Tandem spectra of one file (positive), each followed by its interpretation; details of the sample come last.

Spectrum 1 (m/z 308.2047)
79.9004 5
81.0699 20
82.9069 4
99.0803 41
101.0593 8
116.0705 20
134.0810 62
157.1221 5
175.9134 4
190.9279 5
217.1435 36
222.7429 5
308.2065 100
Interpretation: Tentative composition C14H30NO6+. Eluted at 88 s.
Peaks:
m/z 308.2065 C14H30NO6+ (precursor)
m/z 217.1435 C11H21O4+ (C3H9NO2 lost)
m/z 157.1221 C9H17O2+
m/z 134.0810 C5H12NO3+
m/z 116.0705 C5H10NO2+
m/z 101.0593 C5H9O2+
m/z 99.0803 C6H11O+
m/z 81.0699 C6H9+

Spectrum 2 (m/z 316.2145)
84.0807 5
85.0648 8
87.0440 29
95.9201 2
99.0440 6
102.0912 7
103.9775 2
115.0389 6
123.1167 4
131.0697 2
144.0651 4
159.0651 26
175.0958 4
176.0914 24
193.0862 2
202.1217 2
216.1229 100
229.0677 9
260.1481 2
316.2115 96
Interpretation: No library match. No formula scored well. Low-mass fragments fit 115.0389 C5H7O3+, 102.0912 C5H12NO+, 99.0440 C5H7O2+, 87.0440 C4H7O2+, 85.0648 C5H9O+, 84.0807 C5H10N+. Eluted at 86 s.

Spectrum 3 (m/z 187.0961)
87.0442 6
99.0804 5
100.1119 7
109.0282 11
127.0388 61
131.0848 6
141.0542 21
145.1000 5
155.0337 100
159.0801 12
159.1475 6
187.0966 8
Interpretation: Likely formula C9H14O4 ([M+H]+, ion C9H15O4+). Eluted at 86 s.

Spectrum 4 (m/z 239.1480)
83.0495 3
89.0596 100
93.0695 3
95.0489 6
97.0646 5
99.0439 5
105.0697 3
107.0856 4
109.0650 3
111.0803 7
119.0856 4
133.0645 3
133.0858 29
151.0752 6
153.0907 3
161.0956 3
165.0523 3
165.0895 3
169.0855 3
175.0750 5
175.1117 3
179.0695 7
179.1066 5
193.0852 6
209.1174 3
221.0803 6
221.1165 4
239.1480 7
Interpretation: [M+H]+ of C10H22O6; a weak lead is pentaethylene glycol, OCCOCCOCCOCCOCCO or something close to it. Class: Organooxygen compounds. Eluted at 63 s.
Possible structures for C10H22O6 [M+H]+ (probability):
pentaethylene glycol, OCCOCCOCCOCCOCCO 43%
2-[2-[1-[2-(2-hydroxyethoxy)ethoxy]ethoxy]ethoxy]ethanol, CC(OCCOCCO)OCCOCCO 3%
none of these 54%
Peaks:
m/z 239.1480 C10H23O6+ (precursor)
m/z 151.0752 C9H11O2+ (CH12O4 lost)
m/z 133.0858 C6H13O3+
m/z 111.0803 C7H11O+
m/z 107.0856 C8H11+
m/z 99.0439 C5H7O2+
m/z 97.0646 C6H9O+
m/z 95.0489 C6H7O+
m/z 89.0596 C4H9O2+

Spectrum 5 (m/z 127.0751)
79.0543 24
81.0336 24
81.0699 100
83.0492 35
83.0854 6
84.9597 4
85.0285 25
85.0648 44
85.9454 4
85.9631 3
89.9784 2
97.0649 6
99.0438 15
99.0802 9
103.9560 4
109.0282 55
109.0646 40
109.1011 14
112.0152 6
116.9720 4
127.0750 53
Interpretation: Likely formula C7H10O2 ([M+H]+, ion C7H11O2+). Eluted at 92 s.
Possible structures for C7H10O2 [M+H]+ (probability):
2-oxohept-3-enal, CCCC=CC(=O)C=O 4%
5-propylfuran-3-one, CCCC1=CC(=O)CO1 4%
2-propylbut-2-enedial, CCCC(C=O)=CC=O 4%
4-oxohept-2-enal, CCCC(=O)C=CC=O 4%
none of these 84%
Peaks:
m/z 127.0750 C7H11O2+ (precursor)
m/z 109.0646 C7H9O+ (H2O lost)
m/z 99.0802 C6H11O+ (CO lost)
m/z 99.0438 C5H7O2+ (C2H4 lost)
m/z 97.0649 C6H9O+ (CH2O lost)
m/z 85.0648 C5H9O+ (C2H2O lost)
m/z 85.0285 C4H5O2+ (C3H6 lost)
m/z 83.0854 C6H11+ (CO2 lost)
m/z 83.0492 C5H7O+ (C2H4O lost)
m/z 81.0699 C6H9+ (CH2O2 lost)
m/z 81.0336 C5H5O+ (C2H6O lost)
m/z 79.0543 C6H7+ (CH4O2 lost)

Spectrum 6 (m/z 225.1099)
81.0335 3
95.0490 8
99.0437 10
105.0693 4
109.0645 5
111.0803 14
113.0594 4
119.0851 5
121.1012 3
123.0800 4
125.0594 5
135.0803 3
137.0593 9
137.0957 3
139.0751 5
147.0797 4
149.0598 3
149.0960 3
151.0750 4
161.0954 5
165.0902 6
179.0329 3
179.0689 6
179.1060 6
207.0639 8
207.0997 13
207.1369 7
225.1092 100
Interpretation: Likely formula C10H18O4 ([M+Na]+, ion C10H18NaO4+). Eluted at 55 s.
Peaks:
m/z 225.1092 C10H18NaO4+ (precursor)
m/z 207.0997 C10H16NaO3+ (H2O lost)
m/z 165.0902 C10H13O2+ (H5NaO2 lost)
m/z 151.0750 C9H11O2+ (CH7NaO2 lost)
m/z 149.0960 C10H13O+ (H5NaO3 lost)
m/z 147.0797 C10H11O+ (H7NaO3 lost)
m/z 139.0751 C8H11O2+ (C2H7NaO2 lost)
m/z 137.0957 C9H13O+ (CH5NaO3 lost)
m/z 137.0593 C8H9O2+ (C2H9NaO2 lost)
m/z 125.0594 C7H9O2+
m/z 123.0800 C8H11O+
m/z 121.1012 C9H13+
m/z 119.0851 C9H11+
m/z 113.0594 C6H9O2+
m/z 111.0803 C7H11O+
m/z 109.0645 C7H9O+
m/z 105.0693 C8H9+
m/z 99.0437 C5H7O2+
m/z 95.0490 C6H7O+
m/z 81.0335 C5H5O+

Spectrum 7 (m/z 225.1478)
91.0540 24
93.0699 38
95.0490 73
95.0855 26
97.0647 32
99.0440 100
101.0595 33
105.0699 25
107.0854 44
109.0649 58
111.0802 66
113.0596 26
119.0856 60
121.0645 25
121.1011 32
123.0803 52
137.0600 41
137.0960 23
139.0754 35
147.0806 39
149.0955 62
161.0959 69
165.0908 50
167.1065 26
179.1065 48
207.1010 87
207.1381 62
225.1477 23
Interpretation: Likely formula C13H20O3 ([M+H]+, ion C13H21O3+). Eluted at 93 s.
Peaks:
m/z 225.1477 C13H21O3+ (precursor)
m/z 207.1381 C13H19O2+ (H2O lost)
m/z 179.1065 C11H15O2+ (C2H6O lost)
m/z 167.1065 C10H15O2+ (C3H6O lost)
m/z 165.0908 C10H13O2+ (C3H8O lost)
m/z 161.0959 C11H13O+ (C2H8O2 lost)
m/z 149.0955 C10H13O+ (C3H8O2 lost)
m/z 147.0806 C10H11O+ (C3H10O2 lost)
m/z 139.0754 C8H11O2+ (C5H10O lost)
m/z 137.0960 C9H13O+ (C4H8O2 lost)
m/z 137.0600 C8H9O2+ (C5H12O lost)
m/z 123.0803 C8H11O+
m/z 121.1011 C9H13+
m/z 121.0645 C8H9O+
m/z 119.0856 C9H11+
m/z 113.0596 C6H9O2+
m/z 111.0802 C7H11O+
m/z 109.0649 C7H9O+
m/z 107.0854 C8H11+
m/z 105.0699 C8H9+
m/z 101.0595 C5H9O2+
m/z 99.0440 C5H7O2+
m/z 97.0647 C6H9O+
m/z 95.0855 C7H11+
m/z 95.0490 C6H7O+
m/z 93.0699 C7H9+
m/z 91.0540 C7H7+

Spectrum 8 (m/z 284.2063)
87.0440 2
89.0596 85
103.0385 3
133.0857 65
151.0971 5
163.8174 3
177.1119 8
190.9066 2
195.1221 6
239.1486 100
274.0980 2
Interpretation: Tentatively 3,6,9,12,15-Pentaoxaheptadecan-1-ol, CCOCCOCCOCCOCCOCCO (C12H26O6, [M+NH4]+). Class: Organooxygen compounds. Eluted at 53 s.
Possible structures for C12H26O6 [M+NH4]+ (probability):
3,6,9,12,15-Pentaoxaheptadecan-1-ol, CCOCCOCCOCCOCCOCCO 55%
none of these 45%
Peaks:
m/z 239.1486 C10H23O6+ (C2H7N lost)
m/z 195.1221 C8H19O5+ (C4H11NO lost)
m/z 151.0971 C6H15O4+
m/z 133.0857 C6H13O3+
m/z 89.0596 C4H9O2+

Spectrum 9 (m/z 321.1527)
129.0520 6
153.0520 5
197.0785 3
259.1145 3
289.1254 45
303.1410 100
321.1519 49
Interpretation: Tentative composition C14H25O8+. This scan alone may not settle the call. Eluted at 81 s.

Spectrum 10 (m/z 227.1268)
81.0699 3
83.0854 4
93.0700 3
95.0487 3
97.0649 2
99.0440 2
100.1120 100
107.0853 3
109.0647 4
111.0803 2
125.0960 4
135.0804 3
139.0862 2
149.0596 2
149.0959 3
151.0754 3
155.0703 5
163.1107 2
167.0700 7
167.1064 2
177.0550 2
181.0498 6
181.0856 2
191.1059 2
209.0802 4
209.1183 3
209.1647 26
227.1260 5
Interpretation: Likely formula C12H18O4 ([M+H]+, ion C12H19O4+). Some main peaks are unassigned, so the spectrum may be mixed. Eluted at 77 s.

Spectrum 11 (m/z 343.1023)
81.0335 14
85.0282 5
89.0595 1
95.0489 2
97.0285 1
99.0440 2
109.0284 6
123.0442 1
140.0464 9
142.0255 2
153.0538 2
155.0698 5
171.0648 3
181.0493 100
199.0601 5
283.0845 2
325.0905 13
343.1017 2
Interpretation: [M+H-H2O]+ of C15H20O10; a weak lead is COc1cc(C(=O)OCC2OC(O)C(O)C(O)C2O)cc(OC)c1O or something close to it. Class: Tannins. Eluted at 92 s.
Possible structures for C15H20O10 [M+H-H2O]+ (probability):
COc1cc(C(=O)OCC2OC(O)C(O)C(O)C2O)cc(OC)c1O 59%
Benzoic acid + 1O, 2MeO, O-Hex, COc1cc(C(=O)OC2OC(CO)C(O)C(O)C2O)cc(OC)c1O 5%
none of these 36%
Peaks:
m/z 343.1017 C15H19O9+ (precursor)
m/z 325.0905 C15H17O8+ (H2O lost)
m/z 199.0601 C9H11O5+
m/z 181.0493 C9H9O4+
m/z 155.0698 C8H11O3+
m/z 109.0284 C6H5O2+
m/z 85.0282 C4H5O2+
m/z 81.0335 C5H5O+

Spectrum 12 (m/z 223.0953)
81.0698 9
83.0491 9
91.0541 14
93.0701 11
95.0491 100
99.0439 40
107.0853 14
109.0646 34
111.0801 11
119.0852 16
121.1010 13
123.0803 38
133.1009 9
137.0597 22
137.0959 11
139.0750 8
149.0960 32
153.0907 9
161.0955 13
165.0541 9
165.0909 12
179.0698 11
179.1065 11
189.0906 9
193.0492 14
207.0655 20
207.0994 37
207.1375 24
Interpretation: Tentative composition C12H15O4+. This scan alone may not settle the call. Eluted at 72 s.
Peaks:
m/z 207.0655 C11H11O4+ (CH4 lost)
m/z 193.0492 C10H9O4+ (C2H6 lost)
m/z 179.1065 C11H15O2+ (CO2 lost)
m/z 179.0698 C10H11O3+ (C2H4O lost)
m/z 165.0909 C10H13O2+ (C2H2O2 lost)
m/z 165.0541 C9H9O3+ (C3H6O lost)
m/z 161.0955 C11H13O+ (CH2O3 lost)
m/z 153.0907 C9H13O2+ (C3H2O2 lost)
m/z 149.0960 C10H13O+ (C2H2O3 lost)
m/z 139.0750 C8H11O2+ (C4H4O2 lost)
m/z 137.0959 C9H13O+ (C3H2O3 lost)
m/z 137.0597 C8H9O2+ (C4H6O2 lost)
m/z 133.1009 C10H13+ (C2H2O4 lost)
m/z 123.0803 C8H11O+
m/z 121.1010 C9H13+
m/z 119.0852 C9H11+
m/z 111.0801 C7H11O+
m/z 109.0646 C7H9O+
m/z 107.0853 C8H11+
m/z 99.0439 C5H7O2+
m/z 95.0491 C6H7O+
m/z 93.0701 C7H9+
m/z 91.0541 C7H7+
m/z 83.0491 C5H7O+
m/z 81.0698 C6H9+

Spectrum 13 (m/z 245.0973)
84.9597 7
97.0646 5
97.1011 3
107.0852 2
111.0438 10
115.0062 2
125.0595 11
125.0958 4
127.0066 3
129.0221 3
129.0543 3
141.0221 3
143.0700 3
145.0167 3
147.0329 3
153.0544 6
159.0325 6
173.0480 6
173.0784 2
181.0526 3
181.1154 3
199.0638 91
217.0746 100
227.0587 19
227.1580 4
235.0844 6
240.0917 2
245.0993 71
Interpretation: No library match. No formula scored well. Eluted at 54 s.

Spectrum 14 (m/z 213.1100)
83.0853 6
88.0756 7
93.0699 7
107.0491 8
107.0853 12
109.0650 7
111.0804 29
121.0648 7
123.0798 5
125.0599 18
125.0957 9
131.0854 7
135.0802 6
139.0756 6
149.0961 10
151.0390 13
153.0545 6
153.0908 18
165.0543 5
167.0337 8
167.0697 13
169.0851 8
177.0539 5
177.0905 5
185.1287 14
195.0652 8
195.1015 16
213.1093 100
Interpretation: Likely formula C9H18O4 ([M+Na]+, ion C9H18NaO4+). This scan alone may not settle the call. Eluted at 70 s.
Peaks:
m/z 213.1093 C9H18NaO4+ (precursor)
m/z 153.0908 C9H13O2+ (H5NaO2 lost)
m/z 139.0756 C8H11O2+ (CH7NaO2 lost)
m/z 125.0599 C7H9O2+ (C2H9NaO2 lost)
m/z 123.0798 C8H11O+ (CH7NaO3 lost)
m/z 121.0648 C8H9O+ (CH9NaO3 lost)
m/z 111.0804 C7H11O+
m/z 109.0650 C7H9O+
m/z 107.0853 C8H11+
m/z 107.0491 C7H7O+
m/z 93.0699 C7H9+
m/z 83.0853 C6H11+

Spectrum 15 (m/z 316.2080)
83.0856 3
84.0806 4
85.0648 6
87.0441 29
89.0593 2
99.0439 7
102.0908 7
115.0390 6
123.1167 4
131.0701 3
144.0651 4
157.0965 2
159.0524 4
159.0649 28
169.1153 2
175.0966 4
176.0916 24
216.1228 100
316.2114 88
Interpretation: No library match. No formula scored well. Low-mass fragments fit 115.0390 C5H7O3+, 99.0439 C5H7O2+, 87.0441 C4H7O2+, 85.0648 C5H9O+. Eluted at 78 s.

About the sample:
Species named by the depositors: Homo sapiens
MS platform: Q Exactive
Material: surface swab
Extract: ethanol
Setting: house
Data set: Homechem LCMS data
